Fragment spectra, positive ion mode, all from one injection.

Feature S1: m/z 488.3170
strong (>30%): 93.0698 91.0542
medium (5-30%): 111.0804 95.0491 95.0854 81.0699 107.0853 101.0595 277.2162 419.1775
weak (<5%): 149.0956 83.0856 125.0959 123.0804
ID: Fragments with one fitting formula: 111.0804 C7H11O+, 107.0853 C8H11+, 101.0595 C5H9O2+, 95.0854 C7H11+, 95.0491 C6H7O+, 93.0698 C7H9+, 91.0542 C7H7+, 81.0699 C6H9+. Commonly read as 91.0542 (benzyl or tropylium), though other structures fit. Ranked ion formulas (unconfirmed): C32H42NO3+ 0.36. It comes off at 5.8 min.

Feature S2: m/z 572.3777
strong (>30%): 89.0597 [C4H9O2+] 109.1011 [C8H13+] 151.1117 [C10H15O+] 123.0804 [C8H11O+] 93.0698 [C7H9+] 133.0857 [C6H13O3+] 125.0960 [C8H13O+] 107.0854 [C8H11+] 209.1531 [C13H21O2+] 127.1117 [C8H15O+]
medium (5-30%): 133.1009 [C10H13+] 109.0647 [C7H9O+] 83.0494 [C5H7O+] 99.0440 [C5H7O2+]
ID: Best ion formula, uncertain: C30H54NO9+. This scan alone may not settle the call. It comes off at 5.8 min.

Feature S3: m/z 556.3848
strong (>30%): 93.0699 [C7H9+] 107.0854 [C8H11+] 227.2009 [C14H27O2+] 89.0595 125.0961 [C8H13O+] 127.1116 [C8H15O+] 109.1012 [C8H13+] 83.0492 [C5H7O+] 91.0541 [C7H7+]
medium (5-30%): 109.0649 [C7H9O+] 111.0803 [C7H11O+] 81.0702 [C6H9+] 121.1011 [C9H13+] 95.0855 [C7H11+]
ID: C30H54NO8+; most likely C30H50O8 as [M+NH4]+. No structure assigned. Another ion of the same compound would help confirm this. It comes off at 5.8 min.

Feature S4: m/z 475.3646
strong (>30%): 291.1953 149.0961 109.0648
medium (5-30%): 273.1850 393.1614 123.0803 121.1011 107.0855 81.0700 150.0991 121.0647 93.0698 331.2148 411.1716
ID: Fragments with one fitting formula: 149.0961 C10H13O+, 123.0803 C8H11O+, 121.1011 C9H13+, 121.0647 C8H9O+, 109.0648 C7H9O+, 107.0855 C8H11+, 93.0698 C7H9+, 81.0700 C6H9+. Ranked ion formulas (unconfirmed): C27H47N4O3+ 0.25. It comes off at 5.9 min.

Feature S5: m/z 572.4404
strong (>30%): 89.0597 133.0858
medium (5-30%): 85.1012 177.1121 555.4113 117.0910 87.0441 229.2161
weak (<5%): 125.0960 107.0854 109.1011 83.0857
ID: Fragments with one fitting formula: 133.0858 C6H13O3+, 117.0910 C6H13O2+, 89.0597 C4H9O2+, 87.0441 C4H7O2+, 85.1012 C6H13+. Commonly read as 133.0858 (polyethylene glycol unit), 89.0597 (polyethylene glycol unit), though other structures fit. It comes off at 5.9 min.

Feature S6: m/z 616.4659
strong (>30%): 89.0597 [C4H9O2+] 133.0860 [C6H13O3+]
medium (5-30%): 85.1011 [C6H13+] 177.1123 [C8H17O4+] 599.4351 [C30H63O11+] 229.2173 117.0910 [C6H13O2+] 87.0440 [C4H7O2+] 125.0959 [C8H13O+] 107.0857 [C8H11+] 93.0699 [C7H9+] 95.0855 [C7H11+] 83.0855 [C6H11+]
weak (<5%): 163.1117 [C11H15O+]
ID: [M+NH4]+ of C30H62O11; a weak lead is CCCCCCCCCCOCCOCCOCCOCCOCCOCCOCCOCCOCCOCCO or something close to it. Class: Organooxygen compounds. It comes off at 5.9 min.
Possible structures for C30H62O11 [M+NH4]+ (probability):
- CCCCCCCCCCOCCOCCOCCOCCOCCOCCOCCOCCOCCOCCO, p=56%
- other, p=44%

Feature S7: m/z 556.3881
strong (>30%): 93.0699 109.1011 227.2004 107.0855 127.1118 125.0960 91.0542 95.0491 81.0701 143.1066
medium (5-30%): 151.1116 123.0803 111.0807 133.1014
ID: Fragments with one fitting formula: 151.1116 C10H15O+, 143.1066 C8H15O2+, 133.1014 C10H13+, 127.1118 C8H15O+, 125.0960 C8H13O+, 123.0803 C8H11O+, 111.0807 C7H11O+, 109.1011 C8H13+, 107.0855 C8H11+, 95.0491 C6H7O+, 93.0699 C7H9+, 91.0542 C7H7+, 81.0701 C6H9+. Commonly read as 91.0542 (benzyl or tropylium), though other structures fit. It comes off at 5.9 min.

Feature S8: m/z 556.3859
strong (>30%): 93.0698 [C7H9+] 109.1011 [C8H13+] 227.2000 [C14H27O2+] 125.0959 [C8H13O+] 127.1116 [C8H15O+] 107.0855 [C8H11+] 91.0541 [C7H7+]
medium (5-30%): 143.1068 [C8H15O2+] 123.0802 [C8H11O+] 111.0804 [C7H11O+] 81.0700 [C6H9+] 151.1114 [C10H15O+] 109.0649 [C7H9O+] 95.0491 [C6H7O+]
ID: C30H54NO8+; most likely C30H50O8 as [M+NH4]+. No structure assigned. Another ion of the same compound would help confirm this. It comes off at 5.9 min.

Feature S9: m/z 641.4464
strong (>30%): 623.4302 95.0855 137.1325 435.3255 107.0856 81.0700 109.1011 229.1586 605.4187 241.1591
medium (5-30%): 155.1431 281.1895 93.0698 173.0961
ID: Fragments with one fitting formula: 155.1431 C10H19O+, 137.1325 C10H17+, 109.1011 C8H13+, 107.0856 C8H11+, 95.0855 C7H11+, 93.0698 C7H9+, 81.0700 C6H9+. It comes off at 5.9 min.

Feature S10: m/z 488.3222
strong (>30%): 93.0699 [C7H9+] 89.0598 [C4H9O2+] 91.0543 [C7H7+]
medium (5-30%): 121.0648 [C8H9O+] 111.0804 [C7H11O+] 419.1773 359.2064 [C18H31O7+] 401.1662 133.0860 [C6H13O3+] 95.0491 [C6H7O+] 471.3312 277.2162 [C18H29O2+] 165.0910 [C10H13O2+] 233.1898 [C16H25O+]
ID: Best ion formula, uncertain: C25H46NO8+. Another ion of the same compound would help confirm this. It comes off at 6.0 min.

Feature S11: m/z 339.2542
strong (>30%): 293.2108 [C18H29O3+] 95.0854 [C7H11+] 142.9385 109.1011 [C8H13+] 151.1118 [C10H15O+] 275.2009 [C18H27O2+] 93.0699 [C7H9+] 81.0700 [C6H9+] 99.0804 [C6H11O+] 139.1115 [C9H15O+] 133.1013 [C10H13+]
medium (5-30%): 119.0855 [C9H11+] 321.2437 107.0855 [C8H11+]
ID: A weak lead: FA 18:3;O2 ethyl ester, C20H34O4, [M+H]+. It comes off at 6.0 min.

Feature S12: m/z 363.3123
strong (>30%): 89.0597
medium (5-30%): 133.0858 85.1012 [C6H13+] 195.1226 [C8H19O5+] 107.0855 [C8H11+] 95.0855 [C7H11+] 93.0698 [C7H9+] 121.1011 [C9H13+] 149.1325 [C11H17+] 81.0700 [C6H9+] 133.1007 [C10H13+] 109.1010 [C8H13+] 105.0700 [C8H9+] 363.3101 [C20H43O5+ (precursor)]
ID: [M+H]+ of C20H42O5; a weak lead is 3,6,9,12-Tetraoxatetracosan-1-ol, CCCCCCCCCCCCOCCOCCOCCOCCO or something close to it. It comes off at 6.0 min.
Possible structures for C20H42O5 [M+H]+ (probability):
- 3,6,9,12-Tetraoxatetracosan-1-ol, CCCCCCCCCCCCOCCOCCOCCOCCO, p=29%
- 2-[2-[2-[2-(3-methylundecoxy)ethoxy]ethoxy]ethoxy]ethanol, CCCCCCCCC(C)CCOCCOCCOCCOCCO, p=3%
- other, p=68%

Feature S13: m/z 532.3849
strong (>30%): 89.0597 133.0859 121.0648 [C8H9O+] 233.1900 [C16H25O+ (piece *CCOc1ccc(C(C)(C)CC(C)(C)C)cc1)] 515.3573 [C28H51O8+] 277.2162 [C18H29O2+ (piece *CCOCCOc1ccc(C(C)(C)CC(C)(C)C)cc1)]
medium (5-30%): 403.2322 [C20H35O8+ (piece *c1ccc(OCCOCCOCCOCCOCCOCCOCCO)cc1)] 165.0909 [C10H13O2+] 147.0801 [C10H11O+] 177.1122 87.0441 [C4H7O2+] 93.0699 [C7H9+] 209.1177 [C12H17O3+] 321.2421
ID: Likely CC(C)(C)CC(C)(C)c1ccc(OCCOCCOCCOCCOCCOCCOCCO)cc1 (C28H50O8, [M+NH4]+). It comes off at 6.0 min.
Possible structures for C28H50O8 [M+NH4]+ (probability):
- CC(C)(C)CC(C)(C)c1ccc(OCCOCCOCCOCCOCCOCCOCCO)cc1, p=71%
- other, p=29%

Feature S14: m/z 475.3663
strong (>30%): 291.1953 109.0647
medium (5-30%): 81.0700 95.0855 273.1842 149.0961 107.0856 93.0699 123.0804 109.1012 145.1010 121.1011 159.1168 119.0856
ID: Fragments with one fitting formula: 159.1168 C12H15+, 149.0961 C10H13O+, 145.1010 C11H13+, 123.0804 C8H11O+, 121.1011 C9H13+, 119.0856 C9H11+, 109.1012 C8H13+, 109.0647 C7H9O+, 107.0856 C8H11+, 95.0855 C7H11+, 93.0699 C7H9+, 81.0700 C6H9+. It comes off at 6.0 min.

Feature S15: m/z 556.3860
strong (>30%): 93.0699 [C7H9+] 107.0855 [C8H11+] 125.0961 [C8H13O+] 105.0697 [C8H9+] 91.0542 [C7H7+] 109.1011 [C8H13+]
medium (5-30%): 81.0700 [C6H9+] 95.0491 [C6H7O+] 111.0803 [C7H11O+] 119.0858 [C9H11+] 95.0856 [C7H11+] 143.1069 [C8H15O2+] 127.1115 [C8H15O+] 133.1012 [C10H13+]
ID: Best ion formula, uncertain: C30H54NO8+. Another ion of the same compound would help confirm this. It comes off at 6.0 min.

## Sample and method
Source given for the study: Homo sapiens
Acquired on: Q Exactive
Sample metadata: setting: house; material: surface swab; extract: ethanol
Dataset: Homechem LCMS data
Accession: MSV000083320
